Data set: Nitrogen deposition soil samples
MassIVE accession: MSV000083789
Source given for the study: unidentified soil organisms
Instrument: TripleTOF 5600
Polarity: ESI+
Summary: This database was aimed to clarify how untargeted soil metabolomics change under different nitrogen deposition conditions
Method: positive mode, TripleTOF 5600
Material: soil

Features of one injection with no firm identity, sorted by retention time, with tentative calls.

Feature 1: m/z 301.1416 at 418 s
# major (over 10%)
81.072, 149.024 [C8H5O3+], 245.080 [C12H14NaO4+], 301.141 [C16H22NaO4+ precursor]
# minor (up to 10%)
93.075, 117.070 [C9H9+], 121.025 [C5H6NaO2+], 121.037, 127.005, 169.099
Assignment: [M+Na]+ of C16H22O4; a weak lead is Dibutyl phthalate, CCCCOC(=O)c1ccccc1C(=O)OCCCC or something close to it. Class: Benzene and substituted derivatives. This scan alone may not settle the call.
Ranked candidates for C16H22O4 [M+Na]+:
- Dibutyl phthalate, CCCCOC(=O)c1ccccc1C(=O)OCCCC, p=29%
- Diisobutyl phthalate, CC(C)COC(=O)c1ccccc1C(=O)OCC(C)C, p=9%
- 2-Methyl butyl propyl phthalate, CCCOC(=O)c1ccccc1C(=O)OCC(C)CC, p=3%
- Dibutyl terephthalate, CCCCOC(=O)c1ccc(C(=O)OCCCC)cc1, p=3%
- Butyl isobutyl phthalate, CCCCOC(=O)c1ccccc1C(=O)OCC(C)C, p=3%
- not listed, p=53%

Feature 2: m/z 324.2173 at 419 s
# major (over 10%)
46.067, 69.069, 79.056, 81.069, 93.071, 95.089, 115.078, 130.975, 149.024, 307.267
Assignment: Best ion formula, uncertain: C18H30NO4+. Much of the strong signal is not assigned to this ion.

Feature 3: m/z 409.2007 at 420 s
# major (over 10%)
153.019 [C7H5O4+], 201.056 [C12H9O3+], 201.126 [C14H17O+], 255.064 [C15H11O4+], 267.064 [C16H11O4+], 279.063 [C17H11O4+], 297.072, 335.127 [C21H19O4+], 353.137 [C21H21O5+], 409.201 [C25H29O5+ precursor]
Assignment: [M+H]+ of C25H28O5; a weak lead is Abyssinone V, CC(C)=CCc1cc(C2CC(=O)c3c(O)cc(O)cc3O2)cc(CC=C(C)C)c1O or something close to it.
Ranked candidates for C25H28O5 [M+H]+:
- Abyssinone V, CC(C)=CCc1cc(C2CC(=O)c3c(O)cc(O)cc3O2)cc(CC=C(C)C)c1O, p=36%
- CC(C)=CCc1cc(C2CC(=O)c3c(O)cc(O)cc3O2)cc2c1OC(C)(C)CC2, p=5%
- not listed, p=59%

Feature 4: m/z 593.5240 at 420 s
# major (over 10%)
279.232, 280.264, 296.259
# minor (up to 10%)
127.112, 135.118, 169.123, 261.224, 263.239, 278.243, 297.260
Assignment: Ranked ion formulas (unconfirmed): C36H69N2O4+, score 0.45.

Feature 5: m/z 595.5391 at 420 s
# major (over 10%)
245.226 [C18H29+], 263.236 [C18H31O+], 280.264 [C18H34NO+], 296.257 [C18H34NO2+], 297.263, 298.265, 318.241 [C20H32NO2+]
# minor (up to 10%)
279.230, 280.236, 281.241
Assignment: Best ion formula, uncertain: C36H71N2O4+.

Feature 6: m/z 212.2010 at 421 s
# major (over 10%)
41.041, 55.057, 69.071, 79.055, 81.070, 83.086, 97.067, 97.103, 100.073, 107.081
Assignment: Ion formula C13H26NO+; adduct and structure open. This scan alone may not settle the call. Much of the strong signal is not assigned to this ion.

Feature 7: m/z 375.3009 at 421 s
# major (over 10%)
80.050 [C5H6N+], 279.232 [C18H31O2+], 296.257 [C18H34NO2+]
# minor (up to 10%)
67.057, 81.071, 127.118, 135.080 [C9H11O+], 155.141, 169.127, 243.215
Assignment: Ion C23H39N2O2+, likely [M+H]+ of C23H38N2O2; structure open.

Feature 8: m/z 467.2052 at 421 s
# major (over 10%)
181.050 [C9H9O4+], 219.102 [C13H15O3+], 231.109, 279.231, 411.156, 467.202 [C27H31O7+ precursor]
# minor (up to 10%)
77.042, 131.083, 149.056, 231.092
Assignment: Best ion formula, uncertain: C27H31O7+. This scan alone may not settle the call.

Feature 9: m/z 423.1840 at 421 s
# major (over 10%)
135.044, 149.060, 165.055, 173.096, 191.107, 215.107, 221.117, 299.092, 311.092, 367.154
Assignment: Ranked ion formulas (unconfirmed): C25H28ClN2O2+, score 0.19.

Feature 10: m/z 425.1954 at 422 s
# major (over 10%)
135.042, 137.059 [C8H9O2+], 161.060 [C10H9O2+], 191.107 [C12H15O2+], 192.110, 193.112, 231.082 [C17H11O+], 291.102 [C19H15O3+], 323.129 [C20H19O4+], 369.147
Assignment: Best ion formula, uncertain: C25H29O6+.

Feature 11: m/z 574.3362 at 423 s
# major (over 10%)
149.023 [C8H5O3+], 205.085 [C12H13O3+], 279.160 [C16H23O4+], 279.229 [C18H31O2+], 296.259 [C18H34NO2+]
# minor (up to 10%)
123.120, 135.118 [C10H15+], 264.261, 280.260, 312.300
Assignment: Best ion formula, uncertain: C32H48NO8+. This ion alone may not settle the call.

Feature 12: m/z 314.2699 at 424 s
# major (over 10%)
67.057, 77.040, 79.054 [C6H7+], 81.072, 93.071 [C7H9+], 95.087 [C7H11+], 107.087 [C8H11+], 121.104, 261.229, 279.230 [C18H31O2+]
Assignment: Best ion formula, uncertain: C18H36NO3+.

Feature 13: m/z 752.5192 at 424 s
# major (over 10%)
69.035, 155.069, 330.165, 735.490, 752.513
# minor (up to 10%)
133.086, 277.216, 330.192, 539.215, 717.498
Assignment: Mass differences fit NH3 to 735.490. Small ions: 69.035 C4H5O+.

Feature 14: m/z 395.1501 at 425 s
# major (over 10%)
100.112, 131.051, 161.060 [C10H9O2+], 163.039 [C9H7O3+], 339.087 [C19H15O6+], 395.148 [C23H23O6+ precursor]
# minor (up to 10%)
135.043 [C8H7O2+], 219.105, 311.098, 377.138 [C23H21O5+]
Assignment: Ion C23H23O6+, likely [M+H]+ of C23H22O6; structure open.

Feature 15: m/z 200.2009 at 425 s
# major (over 10%)
41.041, 43.056, 57.070 [C4H9+], 88.076 [C4H10NO+], 102.090 [C5H12NO+], 200.200 [C12H26NO+ precursor]
# minor (up to 10%)
44.015, 71.086 [C5H11+], 74.062, 116.104
Assignment: [M+H]+ of C12H25NO; a weak lead is Dodecanamide, CCCCCCCCCCCC(N)=O or something close to it.
Ranked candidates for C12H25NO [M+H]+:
- Dodecanamide, CCCCCCCCCCCC(N)=O, p=61%
- not listed, p=39%

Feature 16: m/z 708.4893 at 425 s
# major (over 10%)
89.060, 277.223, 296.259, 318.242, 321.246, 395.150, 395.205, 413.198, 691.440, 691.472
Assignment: Small ions: 89.060 C4H9O2+. Often a marker: 89.060 (polyethylene glycol unit); isomers are possible.

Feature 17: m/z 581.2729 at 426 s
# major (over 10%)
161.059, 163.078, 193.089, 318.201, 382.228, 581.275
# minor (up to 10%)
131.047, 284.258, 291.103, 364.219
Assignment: Ion formula C31H42NaO9+; adduct and structure open. This scan alone may not settle the call.

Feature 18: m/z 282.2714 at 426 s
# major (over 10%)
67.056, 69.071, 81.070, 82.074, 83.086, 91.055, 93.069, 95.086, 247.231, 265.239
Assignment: Small ions: 81.070 C6H9+, 69.071 C5H9+, 67.056 C5H7+.

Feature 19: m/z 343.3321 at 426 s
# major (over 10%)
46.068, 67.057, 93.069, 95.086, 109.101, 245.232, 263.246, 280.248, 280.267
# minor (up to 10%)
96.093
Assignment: Small ions: 95.086 C7H11+.

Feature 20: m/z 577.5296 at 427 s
# major (over 10%)
161.062, 193.087 [C11H13O3+], 245.226 [C18H29+], 263.237 [C18H31O+], 280.264 [C18H34NO+]
# minor (up to 10%)
179.076, 194.087, 279.236, 281.276, 292.101
Assignment: Best ion formula, uncertain: C36H69N2O3+. This ion alone may not settle the call.

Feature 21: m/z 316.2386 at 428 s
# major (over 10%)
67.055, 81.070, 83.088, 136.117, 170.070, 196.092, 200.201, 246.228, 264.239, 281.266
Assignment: Small ions: 67.055 C5H7+.

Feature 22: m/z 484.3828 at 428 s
# major (over 10%)
45.038, 89.060 [C4H9O2+], 133.086 [C6H13O3+], 177.111 [C8H17O4+], 195.120, 273.261, 327.201 [C14H31O8+], 467.342, 467.363, 484.383 [C24H54NO8+ precursor]
Assignment: [M+NH4]+ of C24H50O8; a weak lead is CCCCCCCCCCOCCOCCOCCOCCOCCOCCOCCO or something close to it. Class: Organooxygen compounds.
Ranked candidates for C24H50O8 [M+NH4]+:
- CCCCCCCCCCOCCOCCOCCOCCOCCOCCOCCO, p=60%
- not listed, p=40%

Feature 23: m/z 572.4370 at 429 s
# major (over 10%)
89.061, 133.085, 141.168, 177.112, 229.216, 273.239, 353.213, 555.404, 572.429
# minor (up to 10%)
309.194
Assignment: Small ions: 89.061 C4H9O2+. Often a marker: 89.061 (polyethylene glycol unit); isomers are possible. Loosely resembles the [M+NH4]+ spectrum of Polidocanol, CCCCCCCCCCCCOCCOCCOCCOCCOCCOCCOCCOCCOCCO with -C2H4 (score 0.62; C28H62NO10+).

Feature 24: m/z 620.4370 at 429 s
# major (over 10%)
89.059 [C4H9O2+], 133.087 [C6H13O3+], 233.188, 277.215 [C18H29O2+], 318.242 [C20H32NO2+], 603.390, 603.415 [C32H59O10+], 620.433 [C32H62NO10+ precursor]
# minor (up to 10%)
177.110, 491.282 [C24H43O10+]
Assignment: Best ion formula, uncertain: C32H62NO10+.

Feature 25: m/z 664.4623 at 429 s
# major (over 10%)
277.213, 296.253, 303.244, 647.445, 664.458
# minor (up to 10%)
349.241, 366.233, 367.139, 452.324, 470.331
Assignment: Best ion formula, uncertain: C34H66NO11+. The call may need more than this one scan.

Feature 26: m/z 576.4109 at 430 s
# major (over 10%)
161.059 [C10H9O2+], 179.069 [C10H11O3+], 193.086 [C11H13O3+], 277.218 [C18H29O2+], 291.102, 323.129, 393.169, 447.261 [C22H39O9+], 559.383 [C30H55O9+], 576.406 [C30H58NO9+ precursor]
Assignment: [M+NH4]+ of C30H54O9; a weak lead is Anapoe-X-114, CC(C)(C)CC(C)(C)c1ccc(OCCOCCOCCOCCOCCOCCOCCOCCO)cc1 or something close to it. Class: Benzene and substituted derivatives.
Ranked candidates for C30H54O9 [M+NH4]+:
- Anapoe-X-114, CC(C)(C)CC(C)(C)c1ccc(OCCOCCOCCOCCOCCOCCOCCOCCO)cc1, p=41%
- CCCCCCCCc1ccc(OCCOCCOCCOCCOCCOCCOCCOCCO)cc1, p=6%
- not listed, p=53%

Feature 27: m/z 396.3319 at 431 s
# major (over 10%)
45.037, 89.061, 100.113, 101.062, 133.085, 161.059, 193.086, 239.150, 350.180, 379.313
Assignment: Best ion formula, uncertain: C20H46NO6+.

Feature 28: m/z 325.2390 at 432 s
# major (over 10%)
93.072, 275.201 [C18H27O2+], 293.210 [C18H29O3+], 307.231
# minor (up to 10%)
81.070 [C6H9+], 97.105, 119.084 [C9H11+], 133.098, 163.114, 307.259
Assignment: Ion C19H33O4+, likely [M+H]+ of C19H32O4; structure open. This scan alone may not settle the call.

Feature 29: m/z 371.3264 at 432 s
# major (over 10%)
73.048, 250.971, 266.999, 268.265 [C17H34NO+], 355.080, 371.323 [C21H43N2O3+ precursor]
# minor (up to 10%)
74.100, 95.087 [C7H11+], 109.102 [C8H13+], 265.017
Assignment: Best ion formula, uncertain: C21H43N2O3+.

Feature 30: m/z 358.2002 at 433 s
# major (over 10%)
80.050 [C5H6N+], 135.117 [C10H15+], 191.107 [C12H15O2+], 341.096
# minor (up to 10%)
61.087, 358.200 [C21H28NO4+ precursor]
Assignment: Best ion formula, uncertain: C21H28NO4+.
